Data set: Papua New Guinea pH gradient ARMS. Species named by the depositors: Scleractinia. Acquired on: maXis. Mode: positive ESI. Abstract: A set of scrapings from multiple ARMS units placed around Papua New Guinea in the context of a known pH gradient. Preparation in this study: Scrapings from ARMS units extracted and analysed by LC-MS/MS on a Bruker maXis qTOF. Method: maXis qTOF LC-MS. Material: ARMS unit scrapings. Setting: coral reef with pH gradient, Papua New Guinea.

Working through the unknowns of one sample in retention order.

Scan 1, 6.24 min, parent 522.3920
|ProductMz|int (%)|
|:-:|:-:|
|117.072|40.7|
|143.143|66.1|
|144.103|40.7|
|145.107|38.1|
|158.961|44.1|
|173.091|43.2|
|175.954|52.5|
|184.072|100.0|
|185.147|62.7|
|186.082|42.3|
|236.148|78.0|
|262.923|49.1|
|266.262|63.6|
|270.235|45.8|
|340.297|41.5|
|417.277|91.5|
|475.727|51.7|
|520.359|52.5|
Best ion formula, uncertain: C27H57NO6P+.

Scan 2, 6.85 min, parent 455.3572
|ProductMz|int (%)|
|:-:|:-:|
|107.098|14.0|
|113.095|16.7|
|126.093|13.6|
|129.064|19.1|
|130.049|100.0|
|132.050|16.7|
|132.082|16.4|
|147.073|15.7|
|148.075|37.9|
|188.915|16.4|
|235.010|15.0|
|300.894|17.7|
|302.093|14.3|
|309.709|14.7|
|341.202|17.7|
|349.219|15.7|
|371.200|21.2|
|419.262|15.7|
Best ion formula, uncertain: C30H47O3+. A better scan would help confirm this. Much of the strong signal is not assigned to this ion.

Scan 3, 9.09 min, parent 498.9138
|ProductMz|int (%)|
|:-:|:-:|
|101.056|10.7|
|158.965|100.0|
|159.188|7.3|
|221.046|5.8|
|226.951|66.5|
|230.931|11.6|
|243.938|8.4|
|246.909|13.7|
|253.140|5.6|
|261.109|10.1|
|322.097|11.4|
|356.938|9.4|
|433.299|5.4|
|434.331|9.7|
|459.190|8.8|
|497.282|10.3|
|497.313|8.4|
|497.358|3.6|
Likely inorganic or metal-containing ion. A better scan would help confirm this. Confidence 0.66.

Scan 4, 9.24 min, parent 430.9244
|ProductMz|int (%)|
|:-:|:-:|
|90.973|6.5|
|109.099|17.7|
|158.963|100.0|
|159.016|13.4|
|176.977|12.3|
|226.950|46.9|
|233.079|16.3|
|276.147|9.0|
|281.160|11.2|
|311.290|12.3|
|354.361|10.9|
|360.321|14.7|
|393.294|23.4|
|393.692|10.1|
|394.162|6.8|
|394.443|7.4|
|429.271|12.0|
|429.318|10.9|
Likely inorganic or metal-containing ion. A better scan would help confirm this. Confidence 0.78.

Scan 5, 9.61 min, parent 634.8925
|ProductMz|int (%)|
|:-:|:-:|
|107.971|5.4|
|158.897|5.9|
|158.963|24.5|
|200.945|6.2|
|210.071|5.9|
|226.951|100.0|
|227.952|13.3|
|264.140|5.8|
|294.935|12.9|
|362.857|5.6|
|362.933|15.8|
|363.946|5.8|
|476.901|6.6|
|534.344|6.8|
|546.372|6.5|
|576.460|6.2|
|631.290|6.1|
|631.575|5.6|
Likely inorganic or metal-containing ion. A better scan would help confirm this. Confidence 0.78.

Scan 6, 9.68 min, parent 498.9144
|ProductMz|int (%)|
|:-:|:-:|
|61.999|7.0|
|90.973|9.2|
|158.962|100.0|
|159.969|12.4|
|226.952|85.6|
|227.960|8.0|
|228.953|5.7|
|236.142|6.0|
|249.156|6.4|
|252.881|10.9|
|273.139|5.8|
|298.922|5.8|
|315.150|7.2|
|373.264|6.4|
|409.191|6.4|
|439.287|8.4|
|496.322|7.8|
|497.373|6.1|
Likely inorganic or metal-containing ion. Confidence 0.80.

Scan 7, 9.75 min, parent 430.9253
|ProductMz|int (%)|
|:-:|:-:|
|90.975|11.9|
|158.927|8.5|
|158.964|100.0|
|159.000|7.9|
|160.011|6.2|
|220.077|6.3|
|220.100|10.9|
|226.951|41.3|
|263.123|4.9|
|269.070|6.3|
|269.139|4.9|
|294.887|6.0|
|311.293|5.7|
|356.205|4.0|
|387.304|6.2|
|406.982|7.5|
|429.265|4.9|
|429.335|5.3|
Likely inorganic or metal-containing ion. Confidence 0.80.

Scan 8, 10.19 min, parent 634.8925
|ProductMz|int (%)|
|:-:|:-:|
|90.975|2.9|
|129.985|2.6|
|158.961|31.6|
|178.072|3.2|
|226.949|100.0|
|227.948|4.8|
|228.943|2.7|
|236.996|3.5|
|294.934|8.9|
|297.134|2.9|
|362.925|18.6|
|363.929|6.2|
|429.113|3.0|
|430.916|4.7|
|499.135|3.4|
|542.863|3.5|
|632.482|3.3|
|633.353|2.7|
Likely inorganic or metal-containing ion. Confidence 0.80.

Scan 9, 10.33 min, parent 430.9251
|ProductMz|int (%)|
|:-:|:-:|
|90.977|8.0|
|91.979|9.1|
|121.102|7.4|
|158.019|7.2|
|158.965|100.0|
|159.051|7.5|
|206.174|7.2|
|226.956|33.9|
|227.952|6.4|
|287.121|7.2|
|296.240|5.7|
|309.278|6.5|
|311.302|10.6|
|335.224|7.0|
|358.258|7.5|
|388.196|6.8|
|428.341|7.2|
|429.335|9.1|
Likely inorganic or metal-containing ion. A better scan would help confirm this. Confidence 0.78.

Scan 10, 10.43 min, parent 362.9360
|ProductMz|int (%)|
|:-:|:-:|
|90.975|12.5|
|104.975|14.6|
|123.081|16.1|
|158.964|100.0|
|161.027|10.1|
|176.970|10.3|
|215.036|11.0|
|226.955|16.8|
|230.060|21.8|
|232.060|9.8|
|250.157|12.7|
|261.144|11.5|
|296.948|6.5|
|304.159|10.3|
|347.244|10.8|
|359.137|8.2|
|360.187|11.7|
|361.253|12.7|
Likely inorganic or metal-containing ion. A better scan would help confirm this. Confidence 0.78.

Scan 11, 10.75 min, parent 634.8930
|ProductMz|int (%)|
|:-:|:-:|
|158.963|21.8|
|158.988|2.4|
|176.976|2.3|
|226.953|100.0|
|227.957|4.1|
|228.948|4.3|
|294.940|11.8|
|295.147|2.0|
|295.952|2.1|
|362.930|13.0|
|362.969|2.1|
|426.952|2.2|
Likely inorganic or metal-containing ion. Confidence 0.80.

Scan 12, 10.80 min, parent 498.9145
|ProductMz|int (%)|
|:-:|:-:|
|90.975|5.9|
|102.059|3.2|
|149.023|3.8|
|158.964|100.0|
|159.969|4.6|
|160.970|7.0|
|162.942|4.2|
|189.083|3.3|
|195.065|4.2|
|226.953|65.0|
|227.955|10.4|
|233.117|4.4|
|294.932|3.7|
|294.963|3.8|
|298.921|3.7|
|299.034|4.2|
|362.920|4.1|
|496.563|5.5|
Likely inorganic or metal-containing ion. Confidence 0.80.

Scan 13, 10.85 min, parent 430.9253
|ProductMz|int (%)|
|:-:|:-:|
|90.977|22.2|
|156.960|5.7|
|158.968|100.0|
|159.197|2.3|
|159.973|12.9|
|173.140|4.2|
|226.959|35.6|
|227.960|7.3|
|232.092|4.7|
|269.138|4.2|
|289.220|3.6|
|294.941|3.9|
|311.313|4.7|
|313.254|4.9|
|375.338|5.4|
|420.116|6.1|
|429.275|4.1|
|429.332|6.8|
Likely inorganic or metal-containing ion. Confidence 0.80.

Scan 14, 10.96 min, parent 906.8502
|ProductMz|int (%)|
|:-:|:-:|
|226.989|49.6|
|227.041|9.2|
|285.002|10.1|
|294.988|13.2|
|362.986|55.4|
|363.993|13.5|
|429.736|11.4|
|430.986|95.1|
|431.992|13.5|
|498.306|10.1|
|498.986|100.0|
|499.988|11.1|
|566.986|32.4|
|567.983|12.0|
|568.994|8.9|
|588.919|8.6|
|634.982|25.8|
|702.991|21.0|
Best ion formula, uncertain: C57H112NO6+. Much of the strong signal is not assigned to this ion.

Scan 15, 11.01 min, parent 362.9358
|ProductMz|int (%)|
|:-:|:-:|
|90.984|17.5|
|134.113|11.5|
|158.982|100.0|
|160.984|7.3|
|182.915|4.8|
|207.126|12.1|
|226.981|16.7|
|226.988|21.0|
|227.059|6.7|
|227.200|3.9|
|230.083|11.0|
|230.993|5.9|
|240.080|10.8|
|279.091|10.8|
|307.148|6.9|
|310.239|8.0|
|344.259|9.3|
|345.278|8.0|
Likely inorganic or metal-containing ion. A better scan would help confirm this. Confidence 0.57.

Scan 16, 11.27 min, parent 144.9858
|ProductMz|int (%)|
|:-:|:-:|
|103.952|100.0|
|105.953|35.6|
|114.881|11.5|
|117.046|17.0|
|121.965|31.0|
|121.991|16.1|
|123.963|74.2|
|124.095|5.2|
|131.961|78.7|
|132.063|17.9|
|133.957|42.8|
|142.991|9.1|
Likely inorganic or metal-containing ion. Confidence 0.80.

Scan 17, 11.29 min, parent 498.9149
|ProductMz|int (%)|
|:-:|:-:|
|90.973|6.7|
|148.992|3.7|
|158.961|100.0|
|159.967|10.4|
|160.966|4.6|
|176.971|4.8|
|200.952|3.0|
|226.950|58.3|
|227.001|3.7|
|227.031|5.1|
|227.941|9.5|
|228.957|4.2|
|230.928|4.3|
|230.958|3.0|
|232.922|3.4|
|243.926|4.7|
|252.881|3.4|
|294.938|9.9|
Likely inorganic or metal-containing ion. A better scan would help confirm this. Confidence 0.57.

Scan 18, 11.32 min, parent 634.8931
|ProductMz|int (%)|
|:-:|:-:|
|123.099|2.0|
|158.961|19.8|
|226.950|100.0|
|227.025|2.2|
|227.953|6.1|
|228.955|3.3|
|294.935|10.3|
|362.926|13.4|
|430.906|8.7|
Likely inorganic or metal-containing ion. Confidence 0.80.

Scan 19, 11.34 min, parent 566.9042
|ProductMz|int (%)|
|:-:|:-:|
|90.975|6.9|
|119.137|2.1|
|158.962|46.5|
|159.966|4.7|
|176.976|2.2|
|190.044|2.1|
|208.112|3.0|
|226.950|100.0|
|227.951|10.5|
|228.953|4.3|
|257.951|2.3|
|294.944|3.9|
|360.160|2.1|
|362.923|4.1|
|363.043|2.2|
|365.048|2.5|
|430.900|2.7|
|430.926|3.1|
Likely inorganic or metal-containing ion. Confidence 0.80.

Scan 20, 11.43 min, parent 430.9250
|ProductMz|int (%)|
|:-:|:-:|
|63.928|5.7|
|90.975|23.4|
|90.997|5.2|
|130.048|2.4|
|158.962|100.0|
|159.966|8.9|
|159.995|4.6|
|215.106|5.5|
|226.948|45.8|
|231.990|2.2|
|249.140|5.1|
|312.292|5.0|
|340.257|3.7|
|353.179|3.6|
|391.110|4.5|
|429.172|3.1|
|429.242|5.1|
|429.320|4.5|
Likely inorganic or metal-containing ion. A better scan would help confirm this. Confidence 0.58.

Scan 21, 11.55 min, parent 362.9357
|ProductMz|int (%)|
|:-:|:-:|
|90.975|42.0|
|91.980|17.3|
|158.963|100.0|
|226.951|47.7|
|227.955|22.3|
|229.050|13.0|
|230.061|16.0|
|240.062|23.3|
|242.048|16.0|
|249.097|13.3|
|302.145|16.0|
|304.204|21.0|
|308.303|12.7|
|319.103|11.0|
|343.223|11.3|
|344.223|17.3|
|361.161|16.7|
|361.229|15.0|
Likely inorganic or metal-containing ion. A better scan would help confirm this. Confidence 0.76.

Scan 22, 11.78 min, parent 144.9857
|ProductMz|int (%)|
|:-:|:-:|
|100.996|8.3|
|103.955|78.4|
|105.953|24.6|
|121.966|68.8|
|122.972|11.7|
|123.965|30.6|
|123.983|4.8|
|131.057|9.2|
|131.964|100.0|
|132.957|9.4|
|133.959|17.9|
Likely inorganic or metal-containing ion. Confidence 0.80.

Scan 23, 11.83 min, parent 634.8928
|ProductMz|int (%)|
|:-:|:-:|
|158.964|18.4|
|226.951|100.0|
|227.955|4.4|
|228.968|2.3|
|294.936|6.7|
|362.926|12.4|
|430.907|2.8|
Likely inorganic or metal-containing ion. Confidence 0.80.

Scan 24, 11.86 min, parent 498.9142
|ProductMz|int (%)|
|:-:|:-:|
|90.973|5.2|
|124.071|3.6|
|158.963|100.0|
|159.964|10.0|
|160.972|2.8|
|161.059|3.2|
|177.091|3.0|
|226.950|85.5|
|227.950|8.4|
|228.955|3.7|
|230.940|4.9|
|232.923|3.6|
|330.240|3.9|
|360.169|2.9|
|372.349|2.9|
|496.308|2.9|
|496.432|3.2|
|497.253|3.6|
Likely inorganic or metal-containing ion. Confidence 0.80.

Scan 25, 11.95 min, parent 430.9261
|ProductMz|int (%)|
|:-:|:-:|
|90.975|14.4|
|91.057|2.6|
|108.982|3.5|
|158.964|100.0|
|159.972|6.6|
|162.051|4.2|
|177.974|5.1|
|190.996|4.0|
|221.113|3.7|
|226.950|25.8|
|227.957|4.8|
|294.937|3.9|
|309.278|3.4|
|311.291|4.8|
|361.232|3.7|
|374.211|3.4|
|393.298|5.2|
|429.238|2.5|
Likely inorganic or metal-containing ion. Confidence 0.80.
